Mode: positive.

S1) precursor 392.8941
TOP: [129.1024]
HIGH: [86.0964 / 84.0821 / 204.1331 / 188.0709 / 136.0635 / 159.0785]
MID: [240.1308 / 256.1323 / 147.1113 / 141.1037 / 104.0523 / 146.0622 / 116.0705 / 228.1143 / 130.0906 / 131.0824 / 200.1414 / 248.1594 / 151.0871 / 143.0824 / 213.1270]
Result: Low-mass fragments fit 116.0705 C5H10NO2+, 86.0964 C5H12N+. RT 2.8 min.

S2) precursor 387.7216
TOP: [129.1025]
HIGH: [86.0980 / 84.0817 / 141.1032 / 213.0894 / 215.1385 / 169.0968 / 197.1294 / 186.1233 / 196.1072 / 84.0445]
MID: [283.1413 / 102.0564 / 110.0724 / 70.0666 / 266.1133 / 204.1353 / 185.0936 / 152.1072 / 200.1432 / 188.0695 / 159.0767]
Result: Low-mass fragments fit 141.1032 C7H13N2O+, 84.0817 C5H10N+, 84.0445 C4H6NO+. RT 2.8 min.

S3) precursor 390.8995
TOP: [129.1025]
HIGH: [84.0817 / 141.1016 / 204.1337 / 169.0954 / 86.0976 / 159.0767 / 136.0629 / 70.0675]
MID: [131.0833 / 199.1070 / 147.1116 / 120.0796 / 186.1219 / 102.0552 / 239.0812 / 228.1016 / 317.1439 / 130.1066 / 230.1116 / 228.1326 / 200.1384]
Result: Low-mass fragments fit 159.0767 C6H11N2O3+, 86.0976 C5H12N+, 84.0817 C5H10N+. RT 2.8 min.

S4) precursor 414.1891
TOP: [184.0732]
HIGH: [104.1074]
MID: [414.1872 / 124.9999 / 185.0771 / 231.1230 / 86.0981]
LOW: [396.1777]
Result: A weak lead: LPC 8:1;O2, C16H32NO9P, [M+H]+. (p = 0.67). RT 2.8 min.

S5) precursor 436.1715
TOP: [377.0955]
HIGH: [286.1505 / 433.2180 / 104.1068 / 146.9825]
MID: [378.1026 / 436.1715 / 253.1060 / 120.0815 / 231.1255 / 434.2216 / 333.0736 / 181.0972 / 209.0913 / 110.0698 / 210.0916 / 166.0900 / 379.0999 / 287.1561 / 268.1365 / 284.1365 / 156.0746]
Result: Tentative composition C16H32NNaO9P+. RT 2.8 min.

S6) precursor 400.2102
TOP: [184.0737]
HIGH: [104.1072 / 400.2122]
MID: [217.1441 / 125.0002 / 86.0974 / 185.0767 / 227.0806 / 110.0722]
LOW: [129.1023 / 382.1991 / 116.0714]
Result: A weak lead: LPC 8:0;O, C16H34NO8P, [M+H]+. (p = 0.60). RT 2.9 min.

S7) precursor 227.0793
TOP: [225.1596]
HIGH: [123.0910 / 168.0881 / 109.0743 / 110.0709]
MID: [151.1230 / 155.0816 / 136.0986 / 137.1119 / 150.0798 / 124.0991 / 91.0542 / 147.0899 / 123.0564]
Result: The ion is C11H12N2NaO2+. Another ion of the same compound would help confirm this. Much of the strong signal is not assigned to this ion. RT 2.9 min.

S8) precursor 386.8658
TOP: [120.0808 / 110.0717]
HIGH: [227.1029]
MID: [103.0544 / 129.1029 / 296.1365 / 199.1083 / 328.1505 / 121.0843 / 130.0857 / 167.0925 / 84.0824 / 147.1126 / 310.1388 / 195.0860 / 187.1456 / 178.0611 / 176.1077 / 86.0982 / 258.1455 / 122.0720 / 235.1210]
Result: Low-mass fragments fit 129.1029 C6H13N2O+, 120.0808 C8H10N+, 103.0544 C8H7+. RT 2.9 min.

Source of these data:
Source given for the study: food metagenome
Acquired on: maXis
Preparation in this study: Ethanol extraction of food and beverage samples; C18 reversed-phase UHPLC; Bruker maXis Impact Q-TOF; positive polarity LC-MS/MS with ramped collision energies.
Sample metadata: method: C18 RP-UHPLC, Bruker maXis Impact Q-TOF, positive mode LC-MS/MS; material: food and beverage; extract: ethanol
Project: Global Foodomics dataset 3500
